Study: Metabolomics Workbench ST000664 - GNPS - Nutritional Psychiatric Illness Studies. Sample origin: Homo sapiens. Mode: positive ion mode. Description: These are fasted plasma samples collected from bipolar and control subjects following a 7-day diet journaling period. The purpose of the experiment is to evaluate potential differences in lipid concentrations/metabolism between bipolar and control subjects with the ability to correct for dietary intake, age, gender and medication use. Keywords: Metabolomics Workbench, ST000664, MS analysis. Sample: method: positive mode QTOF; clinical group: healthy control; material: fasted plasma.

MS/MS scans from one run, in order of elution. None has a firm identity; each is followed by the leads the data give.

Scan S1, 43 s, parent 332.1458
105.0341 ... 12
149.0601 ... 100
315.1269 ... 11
Likely Diethylene glycol dibenzoate, O=C(OCCOCCOC(=O)c1ccccc1)c1ccccc1 (C18H18O5, [M+NH4]+). Class: Benzene and substituted derivatives.
Peak assignments: 105.0341: C7H5O+ benzoyl | 149.0601: C9H9O2+
Candidates for C18H18O5 [M+NH4]+, with the chance of each: Diethylene glycol dibenzoate, O=C(OCCOCCOC(=O)c1ccccc1)c1ccccc1 0.87 | none of these 0.13

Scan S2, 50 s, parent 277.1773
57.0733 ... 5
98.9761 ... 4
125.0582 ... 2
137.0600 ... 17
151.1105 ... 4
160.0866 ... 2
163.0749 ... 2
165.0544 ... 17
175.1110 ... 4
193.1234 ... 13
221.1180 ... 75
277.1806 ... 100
Best ion formula, uncertain: C17H25O3+.
Peak assignments: 137.0600: C8H9O2+ | 165.0544: C9H9O3+ | 175.1110: C12H15O+ | 193.1234: C12H17O2+ | 221.1180: C13H17O3+ | 277.1806: C17H25O3+ precursor

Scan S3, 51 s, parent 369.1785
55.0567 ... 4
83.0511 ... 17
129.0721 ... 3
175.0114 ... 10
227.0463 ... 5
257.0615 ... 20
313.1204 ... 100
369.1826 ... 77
Best ion formula, uncertain: C21H25N2O4+. This scan alone may not settle the call.
Peak assignments: 227.0463: C12H7N2O3+ | 313.1204: C17H17N2O4+ | 369.1826: C21H25N2O4+ precursor

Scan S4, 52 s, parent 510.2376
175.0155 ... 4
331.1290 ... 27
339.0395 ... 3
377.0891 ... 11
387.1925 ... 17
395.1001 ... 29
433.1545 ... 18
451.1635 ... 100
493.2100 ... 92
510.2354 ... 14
C22H42NO8P2+; most likely C22H38O8P2 as [M+NH4]+. No structure assigned. This scan alone may not settle the call.
Peak assignments: 395.1001: C15H25O8P2+ | 433.1545: C19H31O7P2+ | 451.1635: C19H33O8P2+ | 493.2100: C22H39O8P2+ | 510.2354: C22H42NO8P2+ precursor

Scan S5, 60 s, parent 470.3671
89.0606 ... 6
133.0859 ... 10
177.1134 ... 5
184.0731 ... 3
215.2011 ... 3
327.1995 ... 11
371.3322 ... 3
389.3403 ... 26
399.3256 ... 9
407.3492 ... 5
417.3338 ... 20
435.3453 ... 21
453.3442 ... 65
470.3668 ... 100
Best ion formula, uncertain: C23H52NO8+. The call may need more than this one scan.
Peak assignments: 89.0606: C4H9O2+ | 133.0859: C6H13O3+ | 177.1134: C8H17O4+ | 215.2011: C13H27O2+ | 327.1995: C14H31O8+ | 453.3442: C23H49O8+ | 470.3668: C23H52NO8+ precursor
Candidates for C23H48O8 [M+NH4]+, with the chance of each: CCOCC(C)OCC(C)OCC(C)OCC(C)OCC(C)OCC(C)OCC(C)O 0.18 | CCOC(C)COC(C)COC(C)COC(C)COC(C)COC(C)COC(C)CO 0.05 | none of these 0.77

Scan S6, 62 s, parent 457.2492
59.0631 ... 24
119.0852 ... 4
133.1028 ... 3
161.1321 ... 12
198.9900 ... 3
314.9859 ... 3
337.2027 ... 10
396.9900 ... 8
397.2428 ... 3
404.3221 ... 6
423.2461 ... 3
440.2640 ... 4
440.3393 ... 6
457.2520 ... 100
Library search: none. Formula: undetermined. Fragments with one fitting formula: 161.1321 C12H17+, 119.0852 C9H11+.

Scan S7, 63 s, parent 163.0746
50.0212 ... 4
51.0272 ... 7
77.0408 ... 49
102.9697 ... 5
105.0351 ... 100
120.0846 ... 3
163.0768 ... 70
Best ion formula, uncertain: C10H11O2+. This scan alone may not settle the call. Some main peaks are unassigned, so the spectrum may be mixed.

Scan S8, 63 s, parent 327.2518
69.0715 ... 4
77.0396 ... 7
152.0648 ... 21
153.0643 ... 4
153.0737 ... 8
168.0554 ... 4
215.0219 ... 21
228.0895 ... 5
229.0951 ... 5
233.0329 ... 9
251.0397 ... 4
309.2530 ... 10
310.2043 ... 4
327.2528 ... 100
Best ion formula, uncertain: C19H35O4+. The call may need more than this one scan.

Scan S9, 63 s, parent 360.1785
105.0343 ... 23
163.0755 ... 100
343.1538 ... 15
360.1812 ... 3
Tentatively Di(propylene glycol) dibenzoate, CC(COCC(C)OC(=O)c1ccccc1)OC(=O)c1ccccc1 or a related isomer (C20H22O5, [M+NH4]+).
Peak assignments: 105.0343: C7H5O+ | 163.0755: C10H11O2+ | 343.1538: C20H23O5+ | 360.1812: C20H26NO5+ precursor
Candidates for C20H22O5 [M+NH4]+, with the chance of each: Di(propylene glycol) dibenzoate, CC(COCC(C)OC(=O)c1ccccc1)OC(=O)c1ccccc1 0.40 | 3-(3-benzoyloxypropoxy)propyl benzoate, O=C(OCCCOCCCOC(=O)c1ccccc1)c1ccccc1 0.08 | 2-(2-benzoyloxypropoxy)propyl benzoate, CC(COC(=O)c1ccccc1)OCC(C)OC(=O)c1ccccc1 0.04 | 2-(1-benzoyloxypropan-2-yloxy)propyl benzoate, CC(COC(=O)c1ccccc1)OC(C)COC(=O)c1ccccc1 0.03 | none of these 0.45

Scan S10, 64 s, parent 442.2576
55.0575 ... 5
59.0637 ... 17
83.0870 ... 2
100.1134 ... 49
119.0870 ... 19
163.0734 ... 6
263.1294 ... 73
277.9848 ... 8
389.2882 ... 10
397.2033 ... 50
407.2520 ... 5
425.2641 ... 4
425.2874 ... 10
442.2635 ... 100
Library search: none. Formula: undetermined. Neutral losses: C2H7N to 397.2033. Fragments with one fitting formula: 100.1134 C6H14N+.

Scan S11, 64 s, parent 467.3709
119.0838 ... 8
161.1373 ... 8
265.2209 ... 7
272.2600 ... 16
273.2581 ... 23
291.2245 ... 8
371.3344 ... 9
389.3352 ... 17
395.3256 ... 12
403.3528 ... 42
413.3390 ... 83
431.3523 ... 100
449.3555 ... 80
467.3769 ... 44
Best ion formula, uncertain: C28H51O5+. This scan alone may not settle the call.
Peak assignments: 273.2581: C20H33+ | 413.3390: C28H45O2+ | 431.3523: C28H47O3+ | 467.3769: C28H51O5+ precursor

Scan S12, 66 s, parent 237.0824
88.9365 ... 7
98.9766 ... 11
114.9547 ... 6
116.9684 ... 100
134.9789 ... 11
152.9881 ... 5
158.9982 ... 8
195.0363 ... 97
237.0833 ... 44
Probably not a sample metabolite as such: calcium adduct ion, CaC8H21O3S+.

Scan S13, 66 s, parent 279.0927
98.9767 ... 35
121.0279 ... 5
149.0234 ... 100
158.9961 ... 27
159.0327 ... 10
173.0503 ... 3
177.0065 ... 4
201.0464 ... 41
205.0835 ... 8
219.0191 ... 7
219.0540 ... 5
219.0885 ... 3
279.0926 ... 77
Composition C18H16OP+; not identified further. Some main peaks are unassigned, so the spectrum may be mixed.

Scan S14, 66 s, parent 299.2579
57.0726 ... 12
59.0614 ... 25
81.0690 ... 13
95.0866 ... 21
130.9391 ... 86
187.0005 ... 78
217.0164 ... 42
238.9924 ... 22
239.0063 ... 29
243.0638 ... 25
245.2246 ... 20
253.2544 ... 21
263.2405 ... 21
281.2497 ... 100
Best ion formula, uncertain: C18H35O3+.

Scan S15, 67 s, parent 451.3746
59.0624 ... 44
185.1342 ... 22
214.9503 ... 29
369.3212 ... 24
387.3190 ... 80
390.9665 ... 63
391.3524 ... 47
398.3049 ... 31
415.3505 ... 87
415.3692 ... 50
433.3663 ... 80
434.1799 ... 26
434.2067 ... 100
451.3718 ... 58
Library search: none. Formula: undetermined. Neutral losses: H2O to 433.3663.

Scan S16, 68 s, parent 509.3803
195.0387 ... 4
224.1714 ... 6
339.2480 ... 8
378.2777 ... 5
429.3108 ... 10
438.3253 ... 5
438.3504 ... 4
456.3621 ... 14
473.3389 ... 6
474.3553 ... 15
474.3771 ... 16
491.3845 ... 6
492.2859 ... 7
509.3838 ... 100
Best ion formula, uncertain: C28H54NaO6+. This ion alone may not settle the call.

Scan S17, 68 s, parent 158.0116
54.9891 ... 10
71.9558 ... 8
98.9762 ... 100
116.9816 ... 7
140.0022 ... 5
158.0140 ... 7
Likely inorganic or metal-containing ion.

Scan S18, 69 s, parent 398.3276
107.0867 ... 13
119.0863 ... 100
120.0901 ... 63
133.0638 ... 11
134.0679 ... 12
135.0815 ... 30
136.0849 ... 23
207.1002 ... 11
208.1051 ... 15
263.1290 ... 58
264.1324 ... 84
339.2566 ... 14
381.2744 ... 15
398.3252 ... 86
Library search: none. Formula: undetermined. Neutral losses: C3H9N to 339.2566. Fragments with one fitting formula: 135.0815 C9H11O+, 119.0863 C9H11+, 107.0867 C8H11+.

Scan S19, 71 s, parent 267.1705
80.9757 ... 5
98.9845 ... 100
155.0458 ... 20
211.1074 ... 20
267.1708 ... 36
Tentatively Tributyl phosphate, CCCCOP(=O)(OCCCC)OCCCC (C12H27O4P, [M+H]+). Class: Organic phosphoric acids and derivatives. This scan alone may not settle the call.
Peak assignments: 98.9845: H4O4P+ | 267.1708: C12H28O4P+ precursor
Candidates for C12H27O4P [M+H]+, with the chance of each: Tributyl phosphate, CCCCOP(=O)(OCCCC)OCCCC 0.70 | Triisobutyl phosphate, CC(C)COP(=O)(OCC(C)C)OCC(C)C 0.05 | none of these 0.25

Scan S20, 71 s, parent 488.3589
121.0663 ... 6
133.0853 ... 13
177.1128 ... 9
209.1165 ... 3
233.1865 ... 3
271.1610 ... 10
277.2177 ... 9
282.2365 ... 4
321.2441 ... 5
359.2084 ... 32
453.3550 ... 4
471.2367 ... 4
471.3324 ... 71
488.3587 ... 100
C26H50NO7+; most likely C26H46O7 as [M+NH4]+. No structure assigned. This scan alone may not settle the call.
Peak assignments: 209.1165: C12H17O3+ | 359.2084: C18H31O7+ | 471.3324: C26H47O7+ | 488.3587: C26H50NO7+ precursor
Candidates for C26H46O7 [M+NH4]+, with the chance of each: CC(C)(C)CC(C)(C)c1ccc(OCCOCCOCCOCCOCCOCCO)cc1 0.43 | none of these 0.57

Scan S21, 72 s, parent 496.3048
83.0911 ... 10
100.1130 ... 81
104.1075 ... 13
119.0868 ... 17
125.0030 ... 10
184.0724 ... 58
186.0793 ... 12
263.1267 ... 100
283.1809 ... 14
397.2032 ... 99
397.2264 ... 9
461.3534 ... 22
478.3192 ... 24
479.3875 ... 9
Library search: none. Formula: undetermined. Fragments with one fitting formula: 119.0868 C9H11+, 104.1075 C5H14NO+, 100.1130 C6H14N+.

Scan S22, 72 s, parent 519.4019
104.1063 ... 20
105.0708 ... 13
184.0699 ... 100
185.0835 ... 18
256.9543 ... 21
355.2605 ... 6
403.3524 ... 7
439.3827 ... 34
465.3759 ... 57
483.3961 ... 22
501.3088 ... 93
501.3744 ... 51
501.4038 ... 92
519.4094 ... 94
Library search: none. Formula: undetermined. Neutral losses: 3 H2O to 465.3759. Fragments with one fitting formula: 105.0708 C8H9+, 104.1063 C5H14NO+. Often a marker: 104.1063 (choline); isomers are possible.

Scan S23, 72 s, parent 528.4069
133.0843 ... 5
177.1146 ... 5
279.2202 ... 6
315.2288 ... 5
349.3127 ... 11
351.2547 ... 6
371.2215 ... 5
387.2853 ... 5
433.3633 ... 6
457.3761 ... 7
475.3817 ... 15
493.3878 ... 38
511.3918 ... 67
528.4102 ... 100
Best ion formula, uncertain: C26H58NO9+. This scan alone may not settle the call.

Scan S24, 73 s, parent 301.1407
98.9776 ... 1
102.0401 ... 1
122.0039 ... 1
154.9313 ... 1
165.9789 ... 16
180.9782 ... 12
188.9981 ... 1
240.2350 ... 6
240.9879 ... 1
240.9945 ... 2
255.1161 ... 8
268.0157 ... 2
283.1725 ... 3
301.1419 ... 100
Best ion formula, uncertain: C16H22NaO4+.

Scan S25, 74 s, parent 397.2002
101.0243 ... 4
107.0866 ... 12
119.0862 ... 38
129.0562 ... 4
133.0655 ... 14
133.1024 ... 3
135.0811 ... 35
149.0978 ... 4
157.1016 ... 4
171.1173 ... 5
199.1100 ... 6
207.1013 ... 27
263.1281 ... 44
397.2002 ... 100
Best ion formula, uncertain: C24H29O5+.
Peak assignments: 101.0243: C4H5O3+ | 107.0866: C8H11+ | 119.0862: C9H11+ | 133.0655: C9H9O+ | 133.1024: C10H13+ | 135.0811: C9H11O+ | 157.1016: C12H13+ | 171.1173: C13H15+ | 207.1013: C12H15O3+ | 263.1281: C15H19O4+ | 397.2002: C24H29O5+ precursor
Candidates for C24H30O6 [M+H-H2O]+, with the chance of each: Dimethyldibenzylidene sorbitol, Cc1ccc(C2OC3COC(c4ccc(C)c(C)c4)OC3C(C(O)CO)O2)cc1C 0.10 | Cc1cc(C)cc(C2OC3COC(c4cc(C)cc(C)c4)OC3C(C(O)CO)O2)c1 0.03 | none of these 0.87

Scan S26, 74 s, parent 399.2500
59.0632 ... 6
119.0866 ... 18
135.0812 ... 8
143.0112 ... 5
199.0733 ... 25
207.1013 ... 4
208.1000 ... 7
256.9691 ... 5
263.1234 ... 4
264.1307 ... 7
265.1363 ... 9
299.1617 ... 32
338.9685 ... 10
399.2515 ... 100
Likely Tri(butoxyethyl)phosphate, CCCCOCCOP(=O)(OCCOCCCC)OCCOCCCC (C18H39O7P, [M+H]+). Class: Organic phosphoric acids and derivatives.
Peak assignments: 119.0866: C9H11+ | 135.0812: C9H11O+ | 143.0112: C2H8O5P+ | 199.0733: C6H16O5P+ | 207.1013: C12H15O3+ | 299.1617: C12H28O6P+ | 399.2515: C18H40O7P+ precursor
Candidates for C18H39O7P [M+H]+, with the chance of each: Tri(butoxyethyl)phosphate, CCCCOCCOP(=O)(OCCOCCCC)OCCOCCCC 0.80 | none of these 0.20

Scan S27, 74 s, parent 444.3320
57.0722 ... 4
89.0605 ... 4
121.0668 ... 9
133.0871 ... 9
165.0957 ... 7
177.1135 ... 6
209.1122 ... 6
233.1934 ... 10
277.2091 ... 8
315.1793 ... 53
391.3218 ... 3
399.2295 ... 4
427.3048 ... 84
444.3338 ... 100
Likely CC(C)(C)CC(C)(C)c1ccc(OCCOCCOCCOCCOCCO)cc1 (C24H42O6, [M+NH4]+). Class: Benzene and substituted derivatives.
Peak assignments: 315.1793: C16H27O6+ | 427.3048: C24H43O6+ | 444.3338: C24H46NO6+ precursor
Candidates for C24H42O6 [M+NH4]+, with the chance of each: CC(C)(C)CC(C)(C)c1ccc(OCCOCCOCCOCCOCCO)cc1 0.77 | none of these 0.23

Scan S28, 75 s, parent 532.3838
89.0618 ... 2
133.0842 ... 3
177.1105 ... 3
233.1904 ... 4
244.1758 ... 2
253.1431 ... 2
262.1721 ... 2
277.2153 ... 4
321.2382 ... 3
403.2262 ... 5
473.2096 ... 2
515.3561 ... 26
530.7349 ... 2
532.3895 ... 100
Tentatively CC(C)(C)CC(C)(C)c1ccc(OCCOCCOCCOCCOCCOCCOCCO)cc1 (C28H50O8, [M+NH4]+). Class: Benzene and substituted derivatives. This scan alone may not settle the call.
Peak assignments: 233.1904: C16H25O+ | 253.1431: C14H21O4+ | 277.2153: C18H29O2+ | 515.3561: C28H51O8+ | 532.3895: C28H54NO8+ precursor
Candidates for C28H50O8 [M+NH4]+, with the chance of each: CC(C)(C)CC(C)(C)c1ccc(OCCOCCOCCOCCOCCOCCOCCO)cc1 0.60 | CCCCCC(C)(C)c1ccc(OCCOCCOCCOCCOCCOCCOCCO)cc1 0.04 | none of these 0.36

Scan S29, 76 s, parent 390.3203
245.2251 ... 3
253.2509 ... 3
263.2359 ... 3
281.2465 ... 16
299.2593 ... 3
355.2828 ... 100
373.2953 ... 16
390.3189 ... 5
C21H44NO5+; most likely C21H40O5 as [M+NH4]+. No structure assigned. Class: Glycerolipids.
Peak assignments: 281.2465: C18H33O2+ | 355.2828: C21H39O4+ | 373.2953: C21H41O5+ | 390.3189: C21H44NO5+ precursor
